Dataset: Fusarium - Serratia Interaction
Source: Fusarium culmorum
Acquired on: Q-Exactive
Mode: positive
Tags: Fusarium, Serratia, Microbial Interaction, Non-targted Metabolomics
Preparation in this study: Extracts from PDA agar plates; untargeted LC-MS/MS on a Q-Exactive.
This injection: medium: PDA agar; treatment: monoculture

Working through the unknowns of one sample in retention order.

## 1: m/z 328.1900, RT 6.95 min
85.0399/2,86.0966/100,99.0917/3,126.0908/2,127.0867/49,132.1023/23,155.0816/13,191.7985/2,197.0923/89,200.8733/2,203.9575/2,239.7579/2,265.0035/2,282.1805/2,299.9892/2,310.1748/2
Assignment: Low-mass fragments fit 132.1023 C6H14NO2+, 127.0867 C6H11N2O+, 86.0966 C5H12N+. Often a marker: 86.0966 (leucine or isoleucine immonium); isomers are possible. No confident formula. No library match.

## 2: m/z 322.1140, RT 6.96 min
100.0758/100 C5H10NO+,101.0420/2,118.0861/2,121.0648/2,159.0299/2,177.0402/8 C7H13OS2+,187.0247/8 C8H11OS2+,195.1106/1,205.0352/11 C8H13O2S2+,240.1599/2,287.0739/1,304.1029/10 C13H22NO3S2+ (H2O lost),322.1163/4 precursor
Assignment: Best ion formula, uncertain: C13H24NO4S2+. (p = 0.58)

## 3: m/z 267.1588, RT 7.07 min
81.0701/9 C6H9+,91.0548/1 C7H7+,93.0699/3 C7H9+,95.0857/5 C7H11+,105.0704/3 C8H9+,107.0488/2 C7H7O+,109.0651/10 C7H9O+,112.8449/1,121.0654/2 C8H9O+,121.1013/2 C9H13+,123.0806/11 C8H11O+,124.0393/6,128.0377/1,133.1010/2 C10H13+,135.0808/1 C9H11O+,137.0962/6 C9H13O+,139.0757/2 C8H11O2+,141.0908/1 C8H13O2+,143.0850/2 C11H11+,144.0812/11,145.0842/14,145.1009/2 C11H13+,147.1162/2 C11H15+,157.1010/2 C12H13+,159.1172/3 C12H15+,171.1166/2 C13H15+ (C2H8O4 lost),175.1120/11 C12H15O+ (C3H8O3 lost),185.1331/6 C14H17+ (CH6O4 lost),189.1273/2 C13H17O+ (C2H6O3 lost),203.1431/3 C14H19O+ (CH2O2 + H2O lost),213.1273/2 C15H17O+ (3 H2O lost),219.1379/6 C14H19O2+ (CH4O2 lost),231.1381/10 C15H19O2+ (2 H2O lost),249.1490/22 C15H21O3+ (H2O lost),257.7816/1,267.1585/100 precursor
Assignment: Likely formula C15H22O4 ([M+H]+, ion C15H23O4+). (p = 0.76)

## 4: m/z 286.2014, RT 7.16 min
81.0701/7 C6H9+,93.0702/6 C7H9+,95.0858/10 C7H11+,98.0602/10,105.0699/9 C8H9+,107.0856/8 C8H11+,109.1019/2,119.0855/7 C9H11+,120.0808/54,121.0653/7 C8H9O+,131.0857/8 C10H11+,133.1012/3,145.1014/20 C11H13+,147.1172/3,157.1014/3,159.0804/4,159.1168/8 C12H15+,161.1327/3,171.1168/3,173.1327/25 C13H17+,177.0914/2,187.1484/31 C14H19+ (CH9NO4 lost),191.1429/8 C13H19O+ (C2H9NO3 lost),197.1330/7 C15H17+ (H11NO4 lost),203.1444/5,205.1595/4,215.1433/43 C15H19O+ (H9NO3 lost),217.1342/3,233.1307/3,233.1536/69 C15H21O2+ (2 H2O + NH3 lost),236.0891/2,245.1287/100,251.1642/77 C15H23O3+ (H2O + NH3 lost),254.1007/10,268.1169/20,269.1746/32 C15H25O4+ (NH3 lost)
Assignment: Composition C15H28NO4+; not identified further. (p = 1.00)

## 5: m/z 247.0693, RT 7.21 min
159.0531/2,159.0917/8,165.0445/1,177.8981/1,188.0709/2,199.9657/2,201.1026/5,229.0587/100 C10H10N2NaO3+ (H2O lost),247.0690/24 precursor
Assignment: Best ion formula, uncertain: C10H12N2NaO4+. (p = 0.78)

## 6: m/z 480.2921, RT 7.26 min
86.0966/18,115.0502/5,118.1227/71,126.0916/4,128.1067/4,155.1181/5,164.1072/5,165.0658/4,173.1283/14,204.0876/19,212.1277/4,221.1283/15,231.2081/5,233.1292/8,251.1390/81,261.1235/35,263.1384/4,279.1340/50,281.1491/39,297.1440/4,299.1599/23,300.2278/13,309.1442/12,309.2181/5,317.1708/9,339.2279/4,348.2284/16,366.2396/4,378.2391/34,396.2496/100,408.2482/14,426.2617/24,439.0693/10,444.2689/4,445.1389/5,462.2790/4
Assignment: Neutral losses: 3 H2O to 426.2617, C6H12O6 to 300.2278. Low-mass fragments fit 164.1072 C10H14NO+, 118.1227 C6H16NO+, 86.0966 C5H12N+. Often a marker: 86.0966 (leucine or isoleucine immonium); isomers are possible. No confident formula. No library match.

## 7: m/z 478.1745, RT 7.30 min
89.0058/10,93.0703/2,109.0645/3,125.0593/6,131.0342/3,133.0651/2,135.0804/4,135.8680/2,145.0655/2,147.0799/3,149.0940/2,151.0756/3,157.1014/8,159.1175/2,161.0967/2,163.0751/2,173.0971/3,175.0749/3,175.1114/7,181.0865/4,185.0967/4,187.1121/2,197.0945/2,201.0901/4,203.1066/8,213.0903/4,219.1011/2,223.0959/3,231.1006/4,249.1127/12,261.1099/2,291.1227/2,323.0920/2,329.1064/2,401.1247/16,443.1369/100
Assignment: Neutral losses: H2O + NH3 to 443.1369. Tentative formulas, best first: C20H32NO10S+ (score 0.87, explains 100%). If C20H32NO10S+: main product ions: 443.1369 C20H27O9S+, 401.1247 C18H25O8S+, 249.1127 C14H17O4+, 203.1066 C13H15O2+, 185.0967 C13H13O+, 175.1114 C12H15O+, 157.1014 C12H13+, 125.0593 C7H9O2+, 89.0058 C3H5OS+. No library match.

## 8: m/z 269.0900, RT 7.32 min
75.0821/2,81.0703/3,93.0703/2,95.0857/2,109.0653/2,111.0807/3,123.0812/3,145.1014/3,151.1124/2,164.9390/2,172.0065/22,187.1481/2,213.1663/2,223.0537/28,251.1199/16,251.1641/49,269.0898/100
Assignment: Composition C13H14N2NaO3+; not identified further. This ion alone may not settle the call. Much of the strong signal is not assigned to this ion.
